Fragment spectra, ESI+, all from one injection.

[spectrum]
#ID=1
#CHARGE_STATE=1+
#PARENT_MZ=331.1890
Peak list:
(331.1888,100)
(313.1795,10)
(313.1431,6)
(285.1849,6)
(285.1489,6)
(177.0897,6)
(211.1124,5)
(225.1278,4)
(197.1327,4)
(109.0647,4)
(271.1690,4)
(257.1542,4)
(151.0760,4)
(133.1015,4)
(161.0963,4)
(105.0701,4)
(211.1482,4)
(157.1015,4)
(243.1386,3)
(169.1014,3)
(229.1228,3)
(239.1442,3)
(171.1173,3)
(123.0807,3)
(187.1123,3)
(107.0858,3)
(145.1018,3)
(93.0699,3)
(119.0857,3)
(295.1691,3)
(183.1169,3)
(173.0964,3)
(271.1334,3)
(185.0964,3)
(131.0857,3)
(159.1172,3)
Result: Fragments with one fitting formula: 171.1173 C13H15+, 169.1014 C13H13+, 159.1172 C12H15+, 151.0760 C9H11O2+, 131.0857 C10H11+, 123.0807 C8H11O+, 119.0857 C9H11+, 109.0647 C7H9O+, 107.0858 C8H11+, 105.0701 C8H9+, 93.0699 C7H9+. It comes off at 7.4 min.

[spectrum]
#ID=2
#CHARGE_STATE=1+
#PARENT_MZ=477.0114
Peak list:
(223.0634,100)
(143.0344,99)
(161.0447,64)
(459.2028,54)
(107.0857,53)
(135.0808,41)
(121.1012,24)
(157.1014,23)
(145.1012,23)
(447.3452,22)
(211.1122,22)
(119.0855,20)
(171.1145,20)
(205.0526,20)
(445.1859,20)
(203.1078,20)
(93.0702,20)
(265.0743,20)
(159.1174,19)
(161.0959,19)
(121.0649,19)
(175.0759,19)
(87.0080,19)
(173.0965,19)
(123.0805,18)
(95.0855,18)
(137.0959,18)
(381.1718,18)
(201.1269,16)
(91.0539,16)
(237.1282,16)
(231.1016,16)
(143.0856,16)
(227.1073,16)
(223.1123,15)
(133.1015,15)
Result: Fragments with one fitting formula: 161.0447 C6H9O5+, 159.1174 C12H15+, 143.0856 C11H11+, 135.0808 C9H11O+, 123.0805 C8H11O+, 121.1012 C9H13+, 121.0649 C8H9O+, 119.0855 C9H11+, 107.0857 C8H11+, 95.0855 C7H11+, 93.0702 C7H9+, 91.0539 C7H7+, 87.0080 C3H3O3+. It comes off at 7.4 min.

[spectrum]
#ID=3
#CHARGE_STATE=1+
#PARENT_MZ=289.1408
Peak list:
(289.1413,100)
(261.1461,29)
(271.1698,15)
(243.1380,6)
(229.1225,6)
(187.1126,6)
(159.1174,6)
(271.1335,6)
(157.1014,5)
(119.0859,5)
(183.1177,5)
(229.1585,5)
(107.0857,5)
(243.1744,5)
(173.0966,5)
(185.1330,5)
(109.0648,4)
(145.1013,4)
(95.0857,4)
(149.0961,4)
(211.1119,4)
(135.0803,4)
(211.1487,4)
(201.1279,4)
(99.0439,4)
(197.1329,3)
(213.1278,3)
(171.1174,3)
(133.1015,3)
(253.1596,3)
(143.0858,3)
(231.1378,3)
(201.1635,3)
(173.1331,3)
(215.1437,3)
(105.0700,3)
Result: Fragments with one fitting formula: 173.1331 C13H17+, 159.1174 C12H15+, 149.0961 C10H13O+, 119.0859 C9H11+, 109.0648 C7H9O+, 107.0857 C8H11+, 105.0700 C8H9+, 99.0439 C5H7O2+, 95.0857 C7H11+. It comes off at 7.5 min.

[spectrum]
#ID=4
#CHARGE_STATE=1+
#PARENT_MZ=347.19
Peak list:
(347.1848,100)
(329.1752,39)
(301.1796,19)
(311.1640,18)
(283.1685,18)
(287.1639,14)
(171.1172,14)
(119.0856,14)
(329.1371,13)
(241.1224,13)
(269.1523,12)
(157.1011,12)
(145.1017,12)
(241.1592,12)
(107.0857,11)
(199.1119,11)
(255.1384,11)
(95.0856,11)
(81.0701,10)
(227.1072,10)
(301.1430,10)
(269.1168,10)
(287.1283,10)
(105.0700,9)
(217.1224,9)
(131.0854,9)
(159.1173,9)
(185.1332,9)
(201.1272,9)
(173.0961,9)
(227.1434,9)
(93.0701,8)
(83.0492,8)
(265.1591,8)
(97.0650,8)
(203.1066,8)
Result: Fragments with one fitting formula: 171.1172 C13H15+, 159.1173 C12H15+, 131.0854 C10H11+, 119.0856 C9H11+, 107.0857 C8H11+, 105.0700 C8H9+, 97.0650 C6H9O+, 95.0856 C7H11+, 93.0701 C7H9+, 83.0492 C5H7O+, 81.0701 C6H9+. It comes off at 7.5 min.

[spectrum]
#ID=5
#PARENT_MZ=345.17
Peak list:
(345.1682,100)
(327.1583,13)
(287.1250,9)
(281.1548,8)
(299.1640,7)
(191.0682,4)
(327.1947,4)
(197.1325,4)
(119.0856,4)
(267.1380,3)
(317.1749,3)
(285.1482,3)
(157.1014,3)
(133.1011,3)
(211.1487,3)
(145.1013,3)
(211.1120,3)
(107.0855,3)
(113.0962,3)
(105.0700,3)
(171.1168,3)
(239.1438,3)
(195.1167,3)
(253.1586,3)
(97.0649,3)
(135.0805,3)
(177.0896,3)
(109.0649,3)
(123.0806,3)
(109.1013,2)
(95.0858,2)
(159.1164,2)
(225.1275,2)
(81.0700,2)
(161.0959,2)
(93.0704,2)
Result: Fragments with one fitting formula: 171.1168 C13H15+, 159.1164 C12H15+, 135.0805 C9H11O+, 123.0806 C8H11O+, 119.0856 C9H11+, 113.0962 C7H13O+, 109.1013 C8H13+, 109.0649 C7H9O+, 107.0855 C8H11+, 105.0700 C8H9+, 97.0649 C6H9O+, 95.0858 C7H11+, 93.0704 C7H9+, 81.0700 C6H9+. It comes off at 7.6 min.

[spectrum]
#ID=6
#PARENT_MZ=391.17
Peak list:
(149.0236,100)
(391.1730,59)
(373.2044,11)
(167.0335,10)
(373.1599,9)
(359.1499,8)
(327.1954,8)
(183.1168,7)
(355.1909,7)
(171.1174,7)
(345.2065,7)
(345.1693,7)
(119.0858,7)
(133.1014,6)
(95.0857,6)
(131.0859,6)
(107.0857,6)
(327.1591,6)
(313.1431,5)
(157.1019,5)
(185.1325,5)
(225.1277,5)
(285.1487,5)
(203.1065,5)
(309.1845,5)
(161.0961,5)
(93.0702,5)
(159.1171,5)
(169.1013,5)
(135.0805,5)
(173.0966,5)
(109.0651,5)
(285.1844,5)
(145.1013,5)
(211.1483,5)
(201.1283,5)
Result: Reads as calcium adduct ion (CaC16H33NO5S+). Confidence 0.53. It comes off at 7.6 min.

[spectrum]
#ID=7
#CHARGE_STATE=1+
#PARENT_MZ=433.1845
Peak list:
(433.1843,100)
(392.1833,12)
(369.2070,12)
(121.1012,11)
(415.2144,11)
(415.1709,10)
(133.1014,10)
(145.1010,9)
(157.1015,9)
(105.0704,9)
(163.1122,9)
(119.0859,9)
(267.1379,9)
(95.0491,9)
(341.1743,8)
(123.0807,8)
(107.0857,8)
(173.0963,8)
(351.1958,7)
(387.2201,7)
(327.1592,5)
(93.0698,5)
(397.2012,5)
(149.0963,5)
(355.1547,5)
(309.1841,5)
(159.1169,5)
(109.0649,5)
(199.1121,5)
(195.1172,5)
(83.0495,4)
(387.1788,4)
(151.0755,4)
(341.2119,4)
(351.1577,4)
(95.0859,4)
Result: Reads as metal adduct ion. Confidence 0.56. It comes off at 7.6 min.

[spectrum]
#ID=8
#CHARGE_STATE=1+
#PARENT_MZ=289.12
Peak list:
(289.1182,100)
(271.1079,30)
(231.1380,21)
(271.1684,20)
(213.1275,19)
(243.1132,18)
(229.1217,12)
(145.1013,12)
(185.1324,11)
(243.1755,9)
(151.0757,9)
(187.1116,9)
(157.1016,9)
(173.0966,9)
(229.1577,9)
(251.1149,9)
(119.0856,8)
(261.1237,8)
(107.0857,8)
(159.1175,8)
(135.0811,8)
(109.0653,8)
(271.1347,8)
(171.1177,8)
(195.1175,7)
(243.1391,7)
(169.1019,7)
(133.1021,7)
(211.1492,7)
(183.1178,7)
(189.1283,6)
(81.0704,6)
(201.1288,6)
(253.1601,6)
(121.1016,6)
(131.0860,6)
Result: Fragments with one fitting formula: 171.1177 C13H15+, 169.1019 C13H13+, 159.1175 C12H15+, 135.0811 C9H11O+, 131.0860 C10H11+, 121.1016 C9H13+, 119.0856 C9H11+, 109.0653 C7H9O+, 107.0857 C8H11+, 81.0704 C6H9+. It comes off at 7.6 min.

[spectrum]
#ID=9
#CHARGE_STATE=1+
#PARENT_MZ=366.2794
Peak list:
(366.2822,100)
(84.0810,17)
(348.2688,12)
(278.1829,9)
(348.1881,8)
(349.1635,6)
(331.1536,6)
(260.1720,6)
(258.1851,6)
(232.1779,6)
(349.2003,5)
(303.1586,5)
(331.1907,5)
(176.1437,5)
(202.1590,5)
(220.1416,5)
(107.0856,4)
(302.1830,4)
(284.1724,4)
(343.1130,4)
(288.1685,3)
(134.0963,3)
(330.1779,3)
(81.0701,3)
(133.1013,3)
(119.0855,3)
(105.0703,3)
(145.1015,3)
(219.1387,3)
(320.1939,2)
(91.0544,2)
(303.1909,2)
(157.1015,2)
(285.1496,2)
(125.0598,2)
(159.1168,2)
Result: Fragments with one fitting formula: 159.1168 C12H15+, 134.0963 C9H12N+, 125.0598 C7H9O2+, 119.0855 C9H11+, 107.0856 C8H11+, 105.0703 C8H9+, 91.0544 C7H7+, 84.0810 C5H10N+, 81.0701 C6H9+. It comes off at 7.6 min.

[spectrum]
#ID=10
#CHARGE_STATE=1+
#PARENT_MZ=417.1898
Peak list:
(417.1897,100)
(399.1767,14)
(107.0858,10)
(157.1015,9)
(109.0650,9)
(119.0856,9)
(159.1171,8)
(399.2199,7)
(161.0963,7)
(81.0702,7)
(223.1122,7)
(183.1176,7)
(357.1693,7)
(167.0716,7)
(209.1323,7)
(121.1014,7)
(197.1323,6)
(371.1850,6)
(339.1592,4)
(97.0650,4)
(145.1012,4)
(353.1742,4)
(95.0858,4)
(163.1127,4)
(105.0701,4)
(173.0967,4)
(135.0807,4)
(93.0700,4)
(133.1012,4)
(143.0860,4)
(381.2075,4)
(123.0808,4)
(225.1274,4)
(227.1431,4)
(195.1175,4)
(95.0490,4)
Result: Fragments with one fitting formula: 159.1171 C12H15+, 143.0860 C11H11+, 135.0807 C9H11O+, 123.0808 C8H11O+, 121.1014 C9H13+, 119.0856 C9H11+, 109.0650 C7H9O+, 107.0858 C8H11+, 105.0701 C8H9+, 97.0650 C6H9O+, 95.0858 C7H11+, 95.0490 C6H7O+, 93.0700 C7H9+, 81.0702 C6H9+. It comes off at 7.6 min.

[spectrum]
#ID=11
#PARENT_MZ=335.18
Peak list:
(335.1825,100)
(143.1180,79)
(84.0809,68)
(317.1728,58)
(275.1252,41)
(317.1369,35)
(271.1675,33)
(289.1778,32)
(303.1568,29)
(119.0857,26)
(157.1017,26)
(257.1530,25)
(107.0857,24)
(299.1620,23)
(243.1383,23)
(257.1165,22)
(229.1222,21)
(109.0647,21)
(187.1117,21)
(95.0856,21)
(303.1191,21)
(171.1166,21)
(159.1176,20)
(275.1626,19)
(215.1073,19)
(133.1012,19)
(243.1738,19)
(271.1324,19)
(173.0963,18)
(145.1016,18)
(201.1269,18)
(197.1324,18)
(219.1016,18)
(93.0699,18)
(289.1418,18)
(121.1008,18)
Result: Fragments with one fitting formula: 171.1166 C13H15+, 159.1176 C12H15+, 143.1180 C7H15N2O+, 121.1008 C9H13+, 119.0857 C9H11+, 109.0647 C7H9O+, 107.0857 C8H11+, 95.0856 C7H11+, 93.0699 C7H9+, 84.0809 C5H10N+. It comes off at 7.6 min.

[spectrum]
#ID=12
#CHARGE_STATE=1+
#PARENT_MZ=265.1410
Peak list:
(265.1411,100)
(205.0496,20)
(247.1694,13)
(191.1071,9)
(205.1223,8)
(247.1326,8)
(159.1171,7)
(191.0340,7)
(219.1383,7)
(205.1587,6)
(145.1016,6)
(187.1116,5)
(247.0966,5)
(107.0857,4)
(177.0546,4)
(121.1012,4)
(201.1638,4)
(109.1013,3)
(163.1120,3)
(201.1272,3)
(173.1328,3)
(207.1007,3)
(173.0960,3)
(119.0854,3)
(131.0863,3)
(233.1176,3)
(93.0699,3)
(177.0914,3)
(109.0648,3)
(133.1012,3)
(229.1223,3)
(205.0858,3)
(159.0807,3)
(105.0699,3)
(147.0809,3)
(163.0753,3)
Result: Fragments with one fitting formula: 121.1012 C9H13+, 109.1013 C8H13+, 109.0648 C7H9O+, 107.0857 C8H11+, 93.0699 C7H9+. It comes off at 7.6 min.

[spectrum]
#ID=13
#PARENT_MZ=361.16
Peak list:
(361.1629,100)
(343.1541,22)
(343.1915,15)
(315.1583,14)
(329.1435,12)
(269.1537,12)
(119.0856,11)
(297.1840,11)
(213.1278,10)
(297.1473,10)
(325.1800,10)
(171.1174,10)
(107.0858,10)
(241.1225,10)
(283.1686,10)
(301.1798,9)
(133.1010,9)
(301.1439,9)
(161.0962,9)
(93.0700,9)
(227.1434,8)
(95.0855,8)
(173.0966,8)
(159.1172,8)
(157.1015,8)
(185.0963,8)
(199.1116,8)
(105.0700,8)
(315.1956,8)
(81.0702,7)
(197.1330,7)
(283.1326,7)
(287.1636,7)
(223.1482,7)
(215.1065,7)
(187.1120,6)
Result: Reads as calcium adduct ion (CaC15H31NO4S+). Confidence 0.56. It comes off at 7.6 min.

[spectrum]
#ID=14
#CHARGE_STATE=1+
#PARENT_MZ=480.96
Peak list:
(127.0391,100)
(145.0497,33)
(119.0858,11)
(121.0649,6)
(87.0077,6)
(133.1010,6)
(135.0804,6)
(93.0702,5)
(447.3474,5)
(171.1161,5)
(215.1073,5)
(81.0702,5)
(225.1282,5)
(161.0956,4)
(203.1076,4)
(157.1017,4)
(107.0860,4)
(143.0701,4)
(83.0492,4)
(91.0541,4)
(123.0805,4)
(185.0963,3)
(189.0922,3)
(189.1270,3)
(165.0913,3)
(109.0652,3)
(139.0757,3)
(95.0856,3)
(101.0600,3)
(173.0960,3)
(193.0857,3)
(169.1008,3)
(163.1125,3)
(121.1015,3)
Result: Fragments with one fitting formula: 135.0804 C9H11O+, 127.0391 C6H7O3+, 121.0649 C8H9O+, 119.0858 C9H11+, 93.0702 C7H9+, 87.0077 C3H3O3+. It comes off at 7.7 min.

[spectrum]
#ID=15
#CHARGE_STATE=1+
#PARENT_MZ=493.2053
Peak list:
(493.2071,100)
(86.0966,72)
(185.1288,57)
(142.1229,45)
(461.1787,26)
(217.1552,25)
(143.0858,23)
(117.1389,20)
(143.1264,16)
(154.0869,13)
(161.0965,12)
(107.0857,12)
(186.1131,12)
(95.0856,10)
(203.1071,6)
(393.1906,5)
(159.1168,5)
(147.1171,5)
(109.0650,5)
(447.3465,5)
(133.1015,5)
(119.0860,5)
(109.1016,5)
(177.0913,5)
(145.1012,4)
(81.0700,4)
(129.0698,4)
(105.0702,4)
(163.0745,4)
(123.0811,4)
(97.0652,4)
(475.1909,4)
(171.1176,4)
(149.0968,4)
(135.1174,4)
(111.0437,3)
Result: Fragments with one fitting formula: 171.1176 C13H15+, 159.1168 C12H15+, 154.0869 C8H12NO2+, 147.1171 C11H15+, 143.0858 C11H11+, 142.1229 C8H16NO+, 129.0698 C10H9+, 123.0811 C8H11O+, 119.0860 C9H11+, 117.1389 C6H17N2+, 109.1016 C8H13+, 109.0650 C7H9O+, 107.0857 C8H11+, 105.0702 C8H9+, 97.0652 C6H9O+, 95.0856 C7H11+, 86.0966 C5H12N+, 81.0700 C6H9+. It comes off at 7.7 min.

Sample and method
Source given for the study: environmental samples
Instrument: Q Exactive
Method: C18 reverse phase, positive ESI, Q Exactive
Material: seawater dissolved organic matter
Extract: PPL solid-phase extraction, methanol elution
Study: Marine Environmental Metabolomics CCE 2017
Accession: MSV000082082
